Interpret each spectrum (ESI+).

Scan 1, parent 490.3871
strong (>30%): 490.3873 [precursor] 100.1123 [C6H14N+]
medium (5-30%): 430.0884 342.0173
weak (<5%): 455.3371 429.0947 391.2867 313.2691 149.0226 83.0868
Assignment: Best ion formula, uncertain: C30H52NO4+. A better scan would help confirm this. Estimated probability 0.63. RT = 3.6 min

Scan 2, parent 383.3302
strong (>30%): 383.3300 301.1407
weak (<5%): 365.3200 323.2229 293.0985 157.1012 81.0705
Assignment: Best ion formula, uncertain: C27H43O+. This spectrum alone may not be enough to confirm it. RT = 2.5 min

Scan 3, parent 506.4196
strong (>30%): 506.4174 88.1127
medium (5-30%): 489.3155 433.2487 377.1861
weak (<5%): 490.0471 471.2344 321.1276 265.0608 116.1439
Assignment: Fragments with one fitting formula: 88.1127 C5H14N+. Tentative formulas, best first: C31H56NO4+ 0.20. RT = 4.7 min

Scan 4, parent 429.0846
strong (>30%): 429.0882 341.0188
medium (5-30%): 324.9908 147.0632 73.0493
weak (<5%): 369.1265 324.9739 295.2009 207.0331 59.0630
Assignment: Likely siloxane background ion. Estimated probability 0.95. RT = 3.6 min

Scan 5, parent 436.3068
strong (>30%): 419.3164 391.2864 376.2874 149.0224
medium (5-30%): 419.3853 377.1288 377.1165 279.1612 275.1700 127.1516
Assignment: Neutral losses: CH3NO to 391.2864, C2H4O2 to 376.2874. RT = 4.6 min

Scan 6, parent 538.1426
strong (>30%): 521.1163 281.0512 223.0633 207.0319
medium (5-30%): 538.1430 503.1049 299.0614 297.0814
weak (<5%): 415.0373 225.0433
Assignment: Neutral losses: NH3 to 521.1163, H2O + NH3 to 503.1049. RT = 4.4 min

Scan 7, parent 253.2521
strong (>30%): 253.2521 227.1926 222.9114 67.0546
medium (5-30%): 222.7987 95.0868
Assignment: Best ion formula, uncertain: C17H33O+. Possibly formed in the source. RT = 3.2 min

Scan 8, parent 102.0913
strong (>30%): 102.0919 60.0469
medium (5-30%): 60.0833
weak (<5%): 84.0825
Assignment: Best ion formula, uncertain: C5H12NO+. RT = 4.4 min

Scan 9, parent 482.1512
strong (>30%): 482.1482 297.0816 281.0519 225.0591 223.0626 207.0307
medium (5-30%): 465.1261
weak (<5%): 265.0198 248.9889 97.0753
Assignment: Likely siloxane background ion. Estimated probability 0.95. RT = 3.3 min

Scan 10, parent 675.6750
strong (>30%): 397.2946 338.3390 [C22H44NO+] 285.1678
medium (5-30%): 675.6687 [precursor] 468.3734 321.3282 [C21H41N2+] 303.3067
weak (<5%): 658.5372 658.5082 285.2801
Assignment: Best ion formula, uncertain: C44H87N2O2+. A better scan would help confirm this. Estimated probability 0.90. RT = 4.6 min

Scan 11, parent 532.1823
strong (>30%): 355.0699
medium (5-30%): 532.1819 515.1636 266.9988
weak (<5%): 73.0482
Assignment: Likely siloxane background ion. Estimated probability 0.95. RT = 4.6 min

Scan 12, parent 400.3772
strong (>30%): 400.3745 [precursor] 311.2944 [C20H39O2+ (C4H11NO lost)]
medium (5-30%): 383.3520 [C24H47O3+ (NH3 lost)] 88.1130 [C5H14N+]
weak (<5%): 383.2138 351.3045 351.2781 311.3242 175.0199 123.1147
Assignment: Best ion formula, uncertain: C24H50NO3+. Estimated probability 0.72. RT = 3.3 min.
Ranked candidates for C24H50NO3 [M]+: 2-hydroxyethyl-dimethyl-(2-octadecanoyloxyethyl)azanium, CCCCCCCCCCCCCCCCCC(=O)OCC[N+](C)(C)CCO (0.14) | none of these (0.86)

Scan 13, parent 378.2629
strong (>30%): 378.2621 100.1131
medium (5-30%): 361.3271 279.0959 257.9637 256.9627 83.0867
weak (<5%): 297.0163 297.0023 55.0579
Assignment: Best ion formula, uncertain: C22H36NO4+. A better scan would help confirm this. RT = 3.2 min

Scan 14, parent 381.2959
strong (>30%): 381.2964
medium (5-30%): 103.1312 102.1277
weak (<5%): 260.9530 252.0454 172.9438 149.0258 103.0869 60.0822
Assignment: Best ion formula, uncertain: C23H41O4+. Possibly formed in the source. RT = 2.9 min

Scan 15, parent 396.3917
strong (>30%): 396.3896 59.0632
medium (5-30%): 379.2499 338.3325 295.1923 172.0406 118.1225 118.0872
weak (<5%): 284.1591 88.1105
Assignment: Fragments with one fitting formula: 118.1225 C6H16NO+, 118.0872 C5H12NO2+. RT = 4.2 min

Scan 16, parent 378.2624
strong (>30%): 378.2605 [precursor] 100.1125 [C6H14N+]
medium (5-30%): 343.1896 284.9713 257.9684 256.9581 83.0848 [C6H11+]
weak (<5%): 293.1841 279.1662 238.9598
Assignment: Best ion formula, uncertain: C22H36NO4+. Estimated probability 0.58. RT = 5.0 min.
Ranked candidates for C22H35NO4 [M+H]+: CCCCCCCCOC(=O)c1ccccc1C(=O)OCCN(CC)CC (0.16) | none of these (0.84)

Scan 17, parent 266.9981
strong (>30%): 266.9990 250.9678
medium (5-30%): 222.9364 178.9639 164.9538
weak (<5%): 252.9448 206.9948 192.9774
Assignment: Likely inorganic or metal-containing ion. Estimated probability 0.80. RT = 3.0 min

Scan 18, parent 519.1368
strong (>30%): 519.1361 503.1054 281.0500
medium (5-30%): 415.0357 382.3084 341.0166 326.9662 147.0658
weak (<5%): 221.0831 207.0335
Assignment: Likely siloxane background ion. A better scan would help confirm this. Estimated probability 0.93. RT = 2.9 min

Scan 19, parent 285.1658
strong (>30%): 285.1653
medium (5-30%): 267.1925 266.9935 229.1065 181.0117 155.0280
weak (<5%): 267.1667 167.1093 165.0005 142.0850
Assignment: Not annotated. RT = 2.7 min

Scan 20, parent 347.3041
strong (>30%): 347.3028 [precursor] 329.2945 [C22H37N2+ (H2O lost)]
medium (5-30%): 329.3162 329.2783 255.2618 255.2449 254.2627 98.9852 69.0474 59.0637
Assignment: Best ion formula, uncertain: C22H39N2O+. Estimated probability 0.57. RT = 3.2 min

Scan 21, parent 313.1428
strong (>30%): 313.1418 [precursor] 205.0850 [C12H13O3+] 149.0233 [C8H5O3+] 91.0548 [C7H7+]
medium (5-30%): 239.0782
weak (<5%): 295.1862 271.9467 210.9264 121.0264 65.0398
Assignment: [M+H]+ of C19H20O4; probably Benzyl butyl phthalate, CCCCOC(=O)c1ccccc1C(=O)OCc1ccccc1 or a near isomer. Estimated probability 0.81. RT = 4.4 min.
Ranked candidates for C19H20O4 [M+H]+: Benzyl butyl phthalate, CCCCOC(=O)c1ccccc1C(=O)OCc1ccccc1 (0.45) | none of these (0.55)

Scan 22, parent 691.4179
strong (>30%): 691.4158 [precursor] 413.2641 [C24H38NaO4+]
medium (5-30%): 301.1398 [C16H22NaO4+]
weak (<5%): 656.1253
Assignment: Best ion formula, uncertain: C40H60NaO8+. A better scan would help confirm this. Estimated probability 0.66. RT = 5.0 min

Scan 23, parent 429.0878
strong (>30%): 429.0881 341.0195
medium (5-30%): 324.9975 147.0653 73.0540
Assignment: Likely siloxane background ion. Estimated probability 0.95. RT = 4.8 min

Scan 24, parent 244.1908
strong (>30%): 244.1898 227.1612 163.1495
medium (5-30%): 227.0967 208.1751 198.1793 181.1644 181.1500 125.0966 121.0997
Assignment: Composition C13H26NO3+; not identified further. RT = 3.3 min

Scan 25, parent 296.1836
strong (>30%): 149.0231 [C8H5O3+]
medium (5-30%): 279.1569 [C16H23O4+ (NH3 lost)] 205.0849
weak (<5%): 121.0286 [C7H5O2+]
Assignment: [M+NH4]+ of C16H22O4; probably Dibutyl phthalate, CCCCOC(=O)c1ccccc1C(=O)OCCCC or a near isomer. Estimated probability 0.90. RT = 3.2 min.
Ranked candidates for C16H22O4 [M+NH4]+: Dibutyl phthalate, CCCCOC(=O)c1ccccc1C(=O)OCCCC (0.45) | Diisobutyl phthalate, CC(C)COC(=O)c1ccccc1C(=O)OCC(C)C (0.03) | none of these (0.52)

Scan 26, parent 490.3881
strong (>30%): 490.3872 [precursor] 100.1119 [C6H14N+]
medium (5-30%): 401.9843
weak (<5%): 455.3653 455.3295 391.2904 385.9577 378.1854 301.1369 83.0864 [C6H11+]
Assignment: Best ion formula, uncertain: C30H52NO4+. Estimated probability 0.56. RT = 4.5 min

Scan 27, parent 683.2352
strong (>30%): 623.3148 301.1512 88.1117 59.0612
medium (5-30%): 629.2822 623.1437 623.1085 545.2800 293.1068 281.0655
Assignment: Fragments with one fitting formula: 88.1117 C5H14N+, 59.0612 C2H7N2+. RT = 5.3 min

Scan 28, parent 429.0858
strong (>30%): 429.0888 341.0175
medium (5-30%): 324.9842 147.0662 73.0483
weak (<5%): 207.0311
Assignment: Likely siloxane background ion. Estimated probability 0.95. RT = 4.0 min

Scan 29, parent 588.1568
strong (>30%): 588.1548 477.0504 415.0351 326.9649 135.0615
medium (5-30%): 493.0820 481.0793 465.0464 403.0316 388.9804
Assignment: Unknown. RT = 3.8 min

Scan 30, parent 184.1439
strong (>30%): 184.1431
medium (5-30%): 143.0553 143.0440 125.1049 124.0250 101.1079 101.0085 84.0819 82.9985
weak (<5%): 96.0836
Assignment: Best ion formula, uncertain: C9H18N3O+. This spectrum alone may not be enough to confirm it. RT = 2.7 min

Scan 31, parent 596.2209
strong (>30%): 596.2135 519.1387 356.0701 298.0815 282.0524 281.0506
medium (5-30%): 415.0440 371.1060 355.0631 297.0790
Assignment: Likely siloxane background ion. A better scan would help confirm this. Estimated probability 0.88. RT = 5.2 min

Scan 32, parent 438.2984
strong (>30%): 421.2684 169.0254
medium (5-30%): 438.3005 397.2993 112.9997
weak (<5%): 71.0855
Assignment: Tentative formulas, best first: C21H45NO6P+ 0.36; C26H41NNaO3+ 0.09. RT = 3.3 min

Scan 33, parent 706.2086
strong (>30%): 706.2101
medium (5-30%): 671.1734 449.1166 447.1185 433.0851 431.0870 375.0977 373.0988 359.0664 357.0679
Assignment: Neutral losses: H2O + NH3 to 671.1734. RT = 4.8 min

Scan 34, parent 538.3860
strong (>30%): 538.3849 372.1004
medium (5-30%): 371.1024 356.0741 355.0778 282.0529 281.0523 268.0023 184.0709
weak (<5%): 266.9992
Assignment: Composition C27H57NO7P+; not identified further. RT = 3.0 min

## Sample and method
Method: QTOF positive mode
Material: lipid standards
Run type: standard
Project: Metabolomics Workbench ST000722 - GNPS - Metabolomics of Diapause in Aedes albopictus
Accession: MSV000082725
